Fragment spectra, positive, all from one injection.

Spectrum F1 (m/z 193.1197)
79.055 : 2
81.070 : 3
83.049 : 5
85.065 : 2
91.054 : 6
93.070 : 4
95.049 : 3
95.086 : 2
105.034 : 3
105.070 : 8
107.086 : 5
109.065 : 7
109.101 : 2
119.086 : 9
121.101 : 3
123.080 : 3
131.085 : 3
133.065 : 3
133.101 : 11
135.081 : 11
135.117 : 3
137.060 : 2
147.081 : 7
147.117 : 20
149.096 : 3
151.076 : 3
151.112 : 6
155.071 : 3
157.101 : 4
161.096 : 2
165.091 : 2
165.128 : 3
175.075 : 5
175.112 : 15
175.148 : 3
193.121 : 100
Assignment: Best ion formula, uncertain: C10H18NaO2+. Another ion of the same compound would help confirm this. Observed at 6.4 min.

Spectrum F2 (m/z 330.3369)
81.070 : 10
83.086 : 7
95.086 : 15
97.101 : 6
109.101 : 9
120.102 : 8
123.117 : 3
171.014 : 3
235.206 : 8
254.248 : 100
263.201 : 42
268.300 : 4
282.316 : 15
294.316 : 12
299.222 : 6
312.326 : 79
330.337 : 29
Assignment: Best ion formula, uncertain: C20H44NO2+. Observed at 10.6 min.

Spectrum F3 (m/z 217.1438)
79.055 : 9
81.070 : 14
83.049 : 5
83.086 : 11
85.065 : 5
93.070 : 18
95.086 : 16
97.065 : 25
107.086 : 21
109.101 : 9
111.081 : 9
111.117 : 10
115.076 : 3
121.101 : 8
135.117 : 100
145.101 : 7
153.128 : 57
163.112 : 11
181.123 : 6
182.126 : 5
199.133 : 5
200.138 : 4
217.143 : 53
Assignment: [M+H]+ of C11H20O4; probably Undecanedioic acid, O=C(O)CCCCCCCCCC(=O)O or a near isomer. Likely class: Fatty Acyls. (p = 0.79). Observed at 7.1 min.
Assigned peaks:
  79.055: C6H7+
  81.070: C6H9+
  83.049: C5H7O+
  83.086: C6H11+
  85.065: C5H9O+
  93.070: C7H9+
  95.086: C7H11+
  97.065: C6H9O+
  107.086: C8H11+
  109.101: C8H13+
  111.081: C7H11O+
  111.117: C8H15+
  121.101: C9H13+ (loss of C2H8O4)
  135.117: C10H15+ (loss of CH6O4)
  145.101: C11H13+ (loss of H8O4)
  153.128: C10H17O+ (loss of CH2O2 + H2O)
  163.112: C11H15O+ (loss of 3 H2O)
  181.123: C11H17O2+ (loss of 2 H2O)
  199.133: C11H19O3+ (loss of H2O)
  217.143: precursor
Candidates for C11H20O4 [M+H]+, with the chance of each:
  Undecanedioic acid, O=C(O)CCCCCCCCCC(=O)O (0.45)
  something else (0.55)

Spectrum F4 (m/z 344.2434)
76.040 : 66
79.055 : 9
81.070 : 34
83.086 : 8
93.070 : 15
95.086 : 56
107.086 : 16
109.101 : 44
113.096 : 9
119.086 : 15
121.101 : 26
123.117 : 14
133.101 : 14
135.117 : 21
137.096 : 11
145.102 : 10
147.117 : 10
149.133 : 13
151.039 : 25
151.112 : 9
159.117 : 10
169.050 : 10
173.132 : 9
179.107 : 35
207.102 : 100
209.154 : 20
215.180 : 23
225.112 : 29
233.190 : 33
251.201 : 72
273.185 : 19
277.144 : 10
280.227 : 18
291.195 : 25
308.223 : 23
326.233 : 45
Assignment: Likely formula C18H33NO5 ([M+H]+, ion C18H34NO5+). Likely class: Carboxylic acids and derivatives. (p = 0.98). Observed at 7.9 min.
Assigned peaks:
  76.040: C2H6NO2+
  79.055: C6H7+
  81.070: C6H9+
  83.086: C6H11+
  93.070: C7H9+
  95.086: C7H11+
  107.086: C8H11+
  109.101: C8H13+
  113.096: C7H13O+
  119.086: C9H11+
  121.101: C9H13+
  123.117: C9H15+
  133.101: C10H13+
  135.117: C10H15+
  137.096: C9H13O+
  145.102: C11H13+
  147.117: C11H15+
  149.133: C11H17+
  151.039: C8H7O3+
  151.112: C10H15O+
  159.117: C12H15+
  169.050: C8H9O4+
  173.132: C13H17+
  179.107: C11H15O2+
  209.154: C13H21O2+
  215.180: C16H23+
  233.190: C16H25O+
  251.201: C16H27O2+ (loss of C2H7NO3)
  273.185: C18H25O2+ (loss of H9NO3)
  280.227: C17H30NO2+ (loss of CH2O2 + H2O)
  291.195: C18H27O3+ (loss of 2 H2O + NH3)
  308.223: C18H30NO3+ (loss of 2 H2O)
  326.233: C18H32NO4+ (loss of H2O)
Candidates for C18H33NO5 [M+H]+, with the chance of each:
  O=C(O)CNC(=O)CCCCCCCCC(=O)CCCCCCO (in silico) (0.11)
  something else (0.89)

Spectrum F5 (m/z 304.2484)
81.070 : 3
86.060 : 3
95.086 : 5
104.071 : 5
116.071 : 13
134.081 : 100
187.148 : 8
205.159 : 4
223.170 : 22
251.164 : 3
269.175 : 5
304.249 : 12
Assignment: Best ion formula, uncertain: C16H34NO4+. (p = 0.53). Observed at 7.5 min.
Assigned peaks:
  95.086: C7H11+
  104.071: C4H10NO2+
  116.071: C5H10NO2+
  134.081: C5H12NO3+
  187.148: C14H19+
  223.170: C14H23O2+ (loss of C2H11NO2)
  304.249: precursor

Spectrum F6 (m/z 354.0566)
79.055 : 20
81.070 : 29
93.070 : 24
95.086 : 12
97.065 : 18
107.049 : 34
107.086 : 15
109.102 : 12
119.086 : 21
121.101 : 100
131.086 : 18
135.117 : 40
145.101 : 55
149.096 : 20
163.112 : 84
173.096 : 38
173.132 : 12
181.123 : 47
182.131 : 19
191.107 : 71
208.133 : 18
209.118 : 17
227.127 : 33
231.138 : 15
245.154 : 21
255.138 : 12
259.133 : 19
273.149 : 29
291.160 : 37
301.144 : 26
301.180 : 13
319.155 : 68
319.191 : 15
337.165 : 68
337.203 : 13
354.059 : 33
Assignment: Small ions: 149.096 C10H13O+, 145.101 C11H13+, 135.117 C10H15+, 131.086 C10H11+, 121.101 C9H13+, 119.086 C9H11+, 109.102 C8H13+, 107.086 C8H11+, 107.049 C7H7O+, 97.065 C6H9O+, 95.086 C7H11+, 93.070 C7H9+, 81.070 C6H9+, 79.055 C6H7+. Candidate ion formulas, none certain: C9H18NNaO10P+ 0.28. Observed at 7.2 min.

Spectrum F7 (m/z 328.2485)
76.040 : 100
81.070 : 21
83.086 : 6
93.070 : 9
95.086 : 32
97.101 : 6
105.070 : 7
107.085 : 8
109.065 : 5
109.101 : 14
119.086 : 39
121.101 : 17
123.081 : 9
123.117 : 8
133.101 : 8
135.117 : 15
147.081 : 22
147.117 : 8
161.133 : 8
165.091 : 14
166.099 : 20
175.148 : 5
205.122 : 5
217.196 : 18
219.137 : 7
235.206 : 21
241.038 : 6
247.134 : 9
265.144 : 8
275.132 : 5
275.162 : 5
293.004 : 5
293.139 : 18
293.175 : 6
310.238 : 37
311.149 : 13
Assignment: Likely formula C18H33NO4 ([M+H]+, ion C18H34NO4+). Likely class: Carboxylic acids and derivatives. (p = 0.98). Observed at 6.7 min.
Assigned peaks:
  76.040: C2H6NO2+
  81.070: C6H9+
  83.086: C6H11+
  93.070: C7H9+
  95.086: C7H11+
  97.101: C7H13+
  105.070: C8H9+
  107.085: C8H11+
  109.065: C7H9O+
  109.101: C8H13+
  119.086: C9H11+
  121.101: C9H13+
  123.081: C8H11O+
  123.117: C9H15+
  133.101: C10H13+
  135.117: C10H15+
  147.081: C10H11O+
  147.117: C11H15+
  161.133: C12H17+
  165.091: C10H13O2+
  166.099: C10H14O2+•
  175.148: C13H19+
  217.196: C16H25+
  235.206: C16H27O+ (loss of C2H7NO3)
  310.238: C18H32NO3+ (loss of H2O)

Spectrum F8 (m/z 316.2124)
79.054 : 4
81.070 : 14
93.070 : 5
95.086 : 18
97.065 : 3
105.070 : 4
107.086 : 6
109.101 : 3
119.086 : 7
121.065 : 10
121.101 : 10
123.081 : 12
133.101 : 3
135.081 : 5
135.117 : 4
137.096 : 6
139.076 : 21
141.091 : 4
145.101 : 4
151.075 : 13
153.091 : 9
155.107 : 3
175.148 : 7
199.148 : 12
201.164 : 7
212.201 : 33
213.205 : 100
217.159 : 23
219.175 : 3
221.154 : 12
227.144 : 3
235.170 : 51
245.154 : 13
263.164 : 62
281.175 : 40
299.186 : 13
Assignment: Ion formula C16H30NO5+; adduct and structure open. (p = 1.00). Observed at 7.2 min.
Assigned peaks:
  81.070: C6H9+
  93.070: C7H9+
  95.086: C7H11+
  105.070: C8H9+
  107.086: C8H11+
  119.086: C9H11+
  121.065: C8H9O+
  121.101: C9H13+
  123.081: C8H11O+
  135.081: C9H11O+
  137.096: C9H13O+
  139.076: C8H11O2+
  145.101: C11H13+
  151.075: C9H11O2+
  153.091: C9H13O2+
  175.148: C13H19+
  199.148: C15H19+
  201.164: C15H21+
  212.201: C13H26NO+
  217.159: C15H21O+ (loss of CH9NO4)
  221.154: C14H21O2+ (loss of C2H9NO3)
  235.170: C15H23O2+ (loss of CH7NO3)
  245.154: C16H21O2+ (loss of H9NO3)
  263.164: C16H23O3+ (loss of 2 H2O + NH3)
  281.175: C16H25O4+ (loss of H2O + NH3)
  299.186: C16H27O5+ (loss of NH3)

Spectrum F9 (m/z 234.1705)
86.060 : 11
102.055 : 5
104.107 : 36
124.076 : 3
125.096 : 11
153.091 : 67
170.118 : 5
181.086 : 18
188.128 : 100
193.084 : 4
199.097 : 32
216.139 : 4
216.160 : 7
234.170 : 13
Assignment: [M+H]+ of C11H23NO4; a weak lead is N-(3-ethoxypropyl)-2,4-dihydroxy-3,3-dimethylbutanamide, CCOCCCNC(=O)C(O)C(C)(C)CO or something close to it. Likely class: Organooxygen compounds. (p = 0.52). Observed at 4.1 min.
Assigned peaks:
  86.060: C4H8NO+
  102.055: C4H8NO2+
  104.107: C5H14NO+
  125.096: C8H13O+
  153.091: C9H13O2+ (loss of C2H11NO2)
  170.118: C9H16NO2+ (loss of C2H8O2)
  188.128: C9H18NO3+ (loss of C2H6O)
  216.160: C11H22NO3+ (loss of H2O)
  234.170: precursor
Candidates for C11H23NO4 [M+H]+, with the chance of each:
  N-(3-ethoxypropyl)-2,4-dihydroxy-3,3-dimethylbutanamide, CCOCCCNC(=O)C(O)C(C)(C)CO (0.26)
  something else (0.74)

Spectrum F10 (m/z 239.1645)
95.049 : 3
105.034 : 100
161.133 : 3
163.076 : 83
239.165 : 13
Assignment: Likely formula C14H22O3 ([M+H]+, ion C14H23O3+). (p = 0.83). Observed at 7.2 min.
Assigned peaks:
  105.034: C7H5O+
  239.165: precursor

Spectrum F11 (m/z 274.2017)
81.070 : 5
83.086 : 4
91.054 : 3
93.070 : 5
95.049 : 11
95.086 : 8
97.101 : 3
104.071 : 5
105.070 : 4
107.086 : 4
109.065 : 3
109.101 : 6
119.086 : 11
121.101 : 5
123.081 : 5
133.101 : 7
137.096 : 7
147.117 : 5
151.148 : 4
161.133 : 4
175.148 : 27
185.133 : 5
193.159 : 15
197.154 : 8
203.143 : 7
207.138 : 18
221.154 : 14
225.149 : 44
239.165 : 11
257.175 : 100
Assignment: Ion formula C14H28NO4+; adduct and structure open. This scan alone may not settle the call. (p = 0.93). Observed at 8.6 min.
Assigned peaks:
  81.070: C6H9+
  93.070: C7H9+
  95.049: C6H7O+
  95.086: C7H11+
  105.070: C8H9+
  107.086: C8H11+
  109.101: C8H13+
  119.086: C9H11+
  121.101: C9H13+
  123.081: C8H11O+
  133.101: C10H13+
  137.096: C9H13O+
  147.117: C11H15+
  151.148: C11H19+
  175.148: C13H19+ (loss of CH9NO4)
  185.133: C14H17+ (loss of H11NO4)
  193.159: C13H21O+ (loss of CH7NO3)
  197.154: C12H21O2+ (loss of C2H7NO2)
  203.143: C14H19O+ (loss of H9NO3)
  207.138: C13H19O2+ (loss of CH9NO2)
  221.154: C14H21O2+ (loss of 2 H2O + NH3)
  225.149: C13H21O3+ (loss of CH7NO)
  239.165: C14H23O3+ (loss of H2O + NH3)
  257.175: C14H25O4+ (loss of NH3)

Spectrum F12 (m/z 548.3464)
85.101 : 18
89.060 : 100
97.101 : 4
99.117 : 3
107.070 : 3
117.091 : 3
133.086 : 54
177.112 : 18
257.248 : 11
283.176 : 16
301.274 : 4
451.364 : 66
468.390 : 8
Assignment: [M+NH4]+ of C24H50O10S; a weak lead is CCCCCCCCCCCCOCCOCCOCCOCCOCCOCCOS(=O)(=O)O or something close to it. Likely class: Organic sulfuric acids and derivatives. (p = 0.70). Observed at 10.6 min.
Assigned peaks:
  85.101: C6H13+
  89.060: C4H9O2+
  133.086: C6H13O3+
  177.112: C8H17O4+
  257.248: C16H33O2+
  283.176: C12H27O7+
  301.274: C18H37O3+
  451.364: C24H51O7+ (loss of H3NO3S)
Candidates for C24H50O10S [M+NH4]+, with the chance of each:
  CCCCCCCCCCCCOCCOCCOCCOCCOCCOCCOS(=O)(=O)O (0.70)
  something else (0.30)

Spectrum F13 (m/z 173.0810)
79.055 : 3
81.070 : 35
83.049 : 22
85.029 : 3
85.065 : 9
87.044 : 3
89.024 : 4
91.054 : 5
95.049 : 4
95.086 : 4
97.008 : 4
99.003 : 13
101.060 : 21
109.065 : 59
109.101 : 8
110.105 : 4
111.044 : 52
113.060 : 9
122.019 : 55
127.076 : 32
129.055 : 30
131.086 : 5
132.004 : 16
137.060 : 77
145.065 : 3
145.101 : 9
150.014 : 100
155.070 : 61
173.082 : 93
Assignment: Ion formula C8H13O4+; adduct and structure open. May be an in-source fragment. (p = 0.99). Observed at 4.7 min.
Assigned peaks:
  81.070: C6H9+ (loss of C2H4O4)
  83.049: C5H7O+ (loss of C3H6O3)
  85.065: C5H9O+ (loss of C3H4O3)
  91.054: C7H7+ (loss of CH6O4)
  95.049: C6H7O+ (loss of C2H6O3)
  101.060: C5H9O2+ (loss of C3H4O2)
  109.065: C7H9O+ (loss of CH2O2 + H2O)
  111.044: C6H7O2+ (loss of C2H6O2)
  113.060: C6H9O2+ (loss of C2H4O2)
  127.076: C7H11O2+ (loss of CH2O2)
  129.055: C6H9O3+ (loss of C2H4O)
  137.060: C8H9O2+ (loss of 2 H2O)
  155.070: C8H11O3+ (loss of H2O)
  173.082: precursor

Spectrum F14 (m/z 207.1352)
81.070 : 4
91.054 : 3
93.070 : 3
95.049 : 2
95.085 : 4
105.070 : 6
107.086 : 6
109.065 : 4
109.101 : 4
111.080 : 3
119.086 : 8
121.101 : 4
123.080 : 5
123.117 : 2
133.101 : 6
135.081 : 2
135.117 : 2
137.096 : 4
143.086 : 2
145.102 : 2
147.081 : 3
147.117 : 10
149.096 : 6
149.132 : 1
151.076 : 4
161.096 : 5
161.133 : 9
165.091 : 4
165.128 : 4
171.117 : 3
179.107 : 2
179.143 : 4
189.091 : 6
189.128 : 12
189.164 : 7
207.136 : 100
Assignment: Best ion formula, uncertain: C11H20NaO2+. Another ion of the same compound would help confirm this. (p = 0.67). Observed at 7.6 min.
Assigned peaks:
  81.070: C6H9+
  91.054: C7H7+
  93.070: C7H9+
  95.049: C6H7O+
  95.085: C7H11+
  105.070: C8H9+
  107.086: C8H11+
  109.065: C7H9O+ (loss of C4H11NaO)
  109.101: C8H13+ (loss of C3H7NaO2)
  111.080: C7H11O+ (loss of C4H9NaO)
  119.086: C9H11+ (loss of C2H9NaO2)
  121.101: C9H13+ (loss of C2H7NaO2)
  123.080: C8H11O+ (loss of C3H9NaO)
  123.117: C9H15+ (loss of C2H5NaO2)
  133.101: C10H13+ (loss of CH7NaO2)
  135.117: C10H15+ (loss of CH5NaO2)
  137.096: C9H13O+ (loss of C2H7NaO)
  147.117: C11H15+ (loss of H5NaO2)
  149.132: C11H17+ (loss of H3NaO2)
  165.128: C11H17O+ (loss of H3NaO)
  207.136: precursor

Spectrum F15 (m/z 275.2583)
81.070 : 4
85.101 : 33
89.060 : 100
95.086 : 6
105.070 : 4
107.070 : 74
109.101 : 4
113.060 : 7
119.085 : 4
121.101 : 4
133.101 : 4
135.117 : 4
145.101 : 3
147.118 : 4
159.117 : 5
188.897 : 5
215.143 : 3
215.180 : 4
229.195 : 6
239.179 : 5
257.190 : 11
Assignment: [M+H]+ of C16H34O3; a weak lead is 2-(2-dodecoxyethoxy)ethanol, CCCCCCCCCCCCOCCOCCO or something close to it. Likely class: Organooxygen compounds. (p = 0.52). Observed at 10.2 min.
Assigned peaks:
  85.101: C6H13+
  95.086: C7H11+
  107.070: C4H11O3+
  121.101: C9H13+
  135.117: C10H15+
Candidates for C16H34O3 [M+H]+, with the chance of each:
  2-(2-dodecoxyethoxy)ethanol, CCCCCCCCCCCCOCCOCCO (0.42)
  something else (0.58)

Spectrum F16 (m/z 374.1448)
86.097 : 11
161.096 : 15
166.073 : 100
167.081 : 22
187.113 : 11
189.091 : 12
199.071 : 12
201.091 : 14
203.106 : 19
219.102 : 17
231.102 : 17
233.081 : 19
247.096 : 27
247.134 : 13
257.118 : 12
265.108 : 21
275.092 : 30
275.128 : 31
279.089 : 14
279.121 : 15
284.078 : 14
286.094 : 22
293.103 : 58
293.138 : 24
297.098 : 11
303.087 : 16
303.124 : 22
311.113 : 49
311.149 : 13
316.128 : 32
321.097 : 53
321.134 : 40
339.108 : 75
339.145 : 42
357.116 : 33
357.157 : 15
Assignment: Likely formula C16H20O9 ([M+NH4]+, ion C16H24NO9+). (p = 0.96). Observed at 3.8 min.
Assigned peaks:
  161.096: C11H13O+
  187.113: C13H15O+
  189.091: C12H13O2+
  201.091: C13H13O2+
  203.106: C13H15O2+
  219.102: C13H15O3+
  231.102: C14H15O3+
  233.081: C13H13O4+
  247.096: C14H15O4+
  247.134: C15H19O3+
  265.108: C14H17O5+
  275.092: C15H15O5+ (loss of CH9NO4)
  284.078: C12H14NO7+ (loss of C4H10O2)
  293.103: C15H17O6+ (loss of CH7NO3)
  297.098: C14H17O7+ (loss of C2H7NO2)
  303.087: C16H15O6+ (loss of H9NO3)
  311.113: C15H19O7+ (loss of CH5NO2)
  321.097: C16H17O7+ (loss of 2 H2O + NH3)
  339.108: C16H19O8+ (loss of H2O + NH3)

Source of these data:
Acquired on: Q Exactive
Study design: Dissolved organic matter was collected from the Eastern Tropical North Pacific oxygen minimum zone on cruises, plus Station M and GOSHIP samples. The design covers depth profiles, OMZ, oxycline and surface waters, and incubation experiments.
Run type: blank
Method: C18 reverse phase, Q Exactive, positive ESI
Title: Lab ETNP 2017 and 2018
